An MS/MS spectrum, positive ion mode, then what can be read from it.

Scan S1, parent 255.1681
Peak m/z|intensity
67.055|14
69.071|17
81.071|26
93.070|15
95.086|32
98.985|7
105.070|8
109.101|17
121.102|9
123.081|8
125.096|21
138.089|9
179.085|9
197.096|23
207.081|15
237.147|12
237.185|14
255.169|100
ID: Small ions: 69.071 C5H9+. RT 17.4 min.

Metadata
Source: Cyrtopodium glutiniferum
MS platform: Q Exactive Plus
Preparation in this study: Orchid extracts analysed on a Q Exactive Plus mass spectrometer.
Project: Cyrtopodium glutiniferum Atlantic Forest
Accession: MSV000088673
